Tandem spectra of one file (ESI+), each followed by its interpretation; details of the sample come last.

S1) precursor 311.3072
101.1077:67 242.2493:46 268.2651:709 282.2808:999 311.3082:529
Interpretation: Likely formula C19H38N2O ([M+H]+, ion C19H39N2O+). (p = 0.85). Elutes at 8.7 min.
Assigned peaks: m/z 101.1077 C5H13N2+; m/z 242.2493 C15H32NO+ (loss of C4H7N); m/z 268.2651 C17H34NO+ (loss of C2H5N); m/z 282.2808 C18H36NO+ (loss of CH3N); m/z 311.3082 C19H39N2O+ (precursor)

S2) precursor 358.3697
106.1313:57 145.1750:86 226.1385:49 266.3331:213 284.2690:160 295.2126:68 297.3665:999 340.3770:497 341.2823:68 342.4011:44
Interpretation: Ion formula probably C22H48NO2+. Much of the strong signal is not assigned to this ion. Elutes at 8.8 min.

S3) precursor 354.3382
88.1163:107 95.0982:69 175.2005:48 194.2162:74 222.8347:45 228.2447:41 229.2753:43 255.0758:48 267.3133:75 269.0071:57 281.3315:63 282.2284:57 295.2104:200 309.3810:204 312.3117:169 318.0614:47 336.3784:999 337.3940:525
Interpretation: Ion formula probably C22H44NO2+. This scan alone may not settle the call. Much of the strong signal is not assigned to this ion. Elutes at 8.8 min.

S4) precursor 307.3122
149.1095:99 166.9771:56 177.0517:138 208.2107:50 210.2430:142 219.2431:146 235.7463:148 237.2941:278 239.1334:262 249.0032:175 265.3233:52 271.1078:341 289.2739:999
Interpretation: Ion formula probably C20H39N2+. This scan alone may not settle the call. Much of the strong signal is not assigned to this ion. Elutes at 8.8 min.

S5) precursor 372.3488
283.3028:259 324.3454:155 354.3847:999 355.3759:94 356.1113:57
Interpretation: Composition C22H46NO3+; not identified further. This scan alone may not settle the call. Much of the strong signal is not assigned to this ion. Elutes at 8.9 min.

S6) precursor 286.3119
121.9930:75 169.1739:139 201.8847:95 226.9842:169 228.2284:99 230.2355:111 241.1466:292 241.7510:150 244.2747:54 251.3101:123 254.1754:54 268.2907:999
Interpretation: Ion formula probably C18H40NO+. Much of the strong signal is not assigned to this ion. Elutes at 8.9 min.

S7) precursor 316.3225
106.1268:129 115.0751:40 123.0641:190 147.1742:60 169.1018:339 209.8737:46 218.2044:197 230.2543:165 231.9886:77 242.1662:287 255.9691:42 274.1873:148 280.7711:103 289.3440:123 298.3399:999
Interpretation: Ion formula probably C19H42NO2+. Much of the strong signal is not assigned to this ion. Elutes at 8.9 min.

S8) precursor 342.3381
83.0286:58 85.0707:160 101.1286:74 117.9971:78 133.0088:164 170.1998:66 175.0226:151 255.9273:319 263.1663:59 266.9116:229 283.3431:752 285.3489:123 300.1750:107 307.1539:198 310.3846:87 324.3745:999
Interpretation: Ion formula probably C21H44NO2+. This scan alone may not settle the call. Much of the strong signal is not assigned to this ion. Elutes at 8.9 min.

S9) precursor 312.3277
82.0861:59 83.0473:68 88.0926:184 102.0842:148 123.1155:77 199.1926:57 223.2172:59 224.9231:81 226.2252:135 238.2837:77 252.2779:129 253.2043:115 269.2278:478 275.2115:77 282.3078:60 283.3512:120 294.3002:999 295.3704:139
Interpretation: Ion formula probably C20H42NO+. This scan alone may not settle the call. Much of the strong signal is not assigned to this ion. Elutes at 8.9 min.

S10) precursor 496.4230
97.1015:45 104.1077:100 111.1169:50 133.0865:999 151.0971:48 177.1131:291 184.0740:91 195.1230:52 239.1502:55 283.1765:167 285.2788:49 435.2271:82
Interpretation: Tentatively 3,6,9,12,15,18-Hexaoxadotriacontan-1-ol, CCCCCCCCCCCCCCOCCOCCOCCOCCOCCOCCO or a related isomer (C26H54O7, [M+NH4]+). Class: Organooxygen compounds. (p = 0.50). Elutes at 9.1 min.
Assigned peaks: m/z 97.1015 C7H13+; m/z 111.1169 C8H15+; m/z 151.0971 C6H15O4+; m/z 195.1230 C8H19O5+; m/z 239.1502 C10H23O6+; m/z 283.1765 C12H27O7+
Ranked candidates for C26H54O7 [M+NH4]+: 3,6,9,12,15,18-Hexaoxadotriacontan-1-ol, CCCCCCCCCCCCCCOCCOCCOCCOCCOCCOCCO (0.41); CCCCCCCCCCCCC(C)OCCOCCOCCOCCOCCOCCO (in silico) (0.07); none of these (0.52)

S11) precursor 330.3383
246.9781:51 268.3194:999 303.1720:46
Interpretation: Ion formula probably C20H44NO2+. Elutes at 9.1 min.

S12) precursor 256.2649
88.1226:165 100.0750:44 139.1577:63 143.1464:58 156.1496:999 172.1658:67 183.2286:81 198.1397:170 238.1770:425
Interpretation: Ion formula probably C16H34NO+. This scan alone may not settle the call. Elutes at 9.1 min.

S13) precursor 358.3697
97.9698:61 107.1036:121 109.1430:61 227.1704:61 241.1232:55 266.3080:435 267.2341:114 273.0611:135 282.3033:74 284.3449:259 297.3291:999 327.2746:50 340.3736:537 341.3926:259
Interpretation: Ion formula probably C22H48NO2+. Much of the strong signal is not assigned to this ion. Elutes at 9.2 min.

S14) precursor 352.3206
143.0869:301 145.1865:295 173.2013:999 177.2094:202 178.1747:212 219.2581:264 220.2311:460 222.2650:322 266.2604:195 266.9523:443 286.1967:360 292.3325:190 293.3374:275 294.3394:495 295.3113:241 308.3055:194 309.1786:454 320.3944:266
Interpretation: Composition C20H43NNaO2+; not identified further. Another ion of the same compound would help confirm this. Much of the strong signal is not assigned to this ion. Elutes at 9.2 min.

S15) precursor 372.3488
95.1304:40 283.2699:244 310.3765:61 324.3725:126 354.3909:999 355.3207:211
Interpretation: Ion formula probably C22H46NO3+. Much of the strong signal is not assigned to this ion. Elutes at 9.2 min.

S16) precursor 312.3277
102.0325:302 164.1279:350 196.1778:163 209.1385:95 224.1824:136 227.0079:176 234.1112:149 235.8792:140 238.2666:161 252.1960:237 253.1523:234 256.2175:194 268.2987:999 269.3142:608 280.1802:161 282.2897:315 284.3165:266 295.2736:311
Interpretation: Ion formula probably C20H42NO+. This scan alone may not settle the call. Much of the strong signal is not assigned to this ion. Elutes at 9.2 min.

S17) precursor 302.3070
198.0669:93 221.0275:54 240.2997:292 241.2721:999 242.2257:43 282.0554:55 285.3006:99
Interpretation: Composition C18H40NO2+; not identified further. This scan alone may not settle the call. Much of the strong signal is not assigned to this ion. Elutes at 9.3 min.

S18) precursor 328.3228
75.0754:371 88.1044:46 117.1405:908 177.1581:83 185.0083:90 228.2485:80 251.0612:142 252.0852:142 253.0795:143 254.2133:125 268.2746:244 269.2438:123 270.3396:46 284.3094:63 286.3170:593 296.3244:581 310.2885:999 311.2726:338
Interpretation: Composition C20H42NO2+; not identified further. Much of the strong signal is not assigned to this ion. Elutes at 9.3 min.

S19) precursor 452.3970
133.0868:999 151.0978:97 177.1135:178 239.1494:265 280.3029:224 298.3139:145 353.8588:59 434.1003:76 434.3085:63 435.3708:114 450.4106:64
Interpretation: Likely CCCCCCCCCCCCCCOCCOCCOCCOCCOCCO or a close isomer (C24H50O6, [M+NH4]+). Class: Organooxygen compounds. (p = 0.70). Elutes at 9.3 min.
Assigned peaks: m/z 151.0978 C6H15O4+; m/z 239.1494 C10H23O6+; m/z 435.3708 C24H51O6+ (loss of NH3)
Ranked candidates for C24H50O6 [M+NH4]+: CCCCCCCCCCCCCCOCCOCCOCCOCCOCCO (0.70); none of these (0.30)

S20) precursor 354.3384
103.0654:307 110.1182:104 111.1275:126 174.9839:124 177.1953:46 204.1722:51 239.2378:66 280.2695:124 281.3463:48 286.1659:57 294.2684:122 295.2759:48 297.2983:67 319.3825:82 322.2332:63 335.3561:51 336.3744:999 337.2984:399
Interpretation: Ion formula probably C22H44NO2+. Much of the strong signal is not assigned to this ion. Elutes at 9.3 min.

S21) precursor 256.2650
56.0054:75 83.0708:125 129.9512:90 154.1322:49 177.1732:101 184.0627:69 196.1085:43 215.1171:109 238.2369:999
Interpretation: Ion formula probably C16H34NO+. This scan alone may not settle the call. Much of the strong signal is not assigned to this ion. Elutes at 9.5 min.

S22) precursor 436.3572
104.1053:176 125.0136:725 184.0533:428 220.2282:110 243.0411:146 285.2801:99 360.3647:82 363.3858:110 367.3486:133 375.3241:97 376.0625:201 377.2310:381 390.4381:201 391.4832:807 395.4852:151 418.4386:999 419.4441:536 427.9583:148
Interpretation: Ion formula probably C23H51NO4P+. This scan alone may not settle the call. Much of the strong signal is not assigned to this ion. Elutes at 9.5 min.

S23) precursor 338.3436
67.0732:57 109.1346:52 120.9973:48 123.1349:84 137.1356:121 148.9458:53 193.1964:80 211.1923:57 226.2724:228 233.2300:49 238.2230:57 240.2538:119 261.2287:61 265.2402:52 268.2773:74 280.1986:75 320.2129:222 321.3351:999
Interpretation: Composition C22H44NO+; not identified further. This scan alone may not settle the call. Much of the strong signal is not assigned to this ion. Elutes at 9.5 min.

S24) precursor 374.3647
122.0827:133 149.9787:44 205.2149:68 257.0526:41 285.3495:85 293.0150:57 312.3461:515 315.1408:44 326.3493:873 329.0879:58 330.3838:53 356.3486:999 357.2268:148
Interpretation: Ion formula probably C22H48NO3+. Elutes at 9.6 min.

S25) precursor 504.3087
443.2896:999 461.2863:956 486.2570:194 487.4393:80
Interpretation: Composition C23H48NNaO7P+; not identified further. This scan alone may not settle the call. Elutes at 9.6 min.

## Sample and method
Source: Homo sapiens
Mass spectrometer: LTQ Orbitrap Velos
Study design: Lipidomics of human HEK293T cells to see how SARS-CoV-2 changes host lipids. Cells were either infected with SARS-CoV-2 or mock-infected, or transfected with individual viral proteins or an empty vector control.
Treatment: viral protein NSP6 plasmid
Time: 48 h
Material: cells
Strain: HEK293T
Project: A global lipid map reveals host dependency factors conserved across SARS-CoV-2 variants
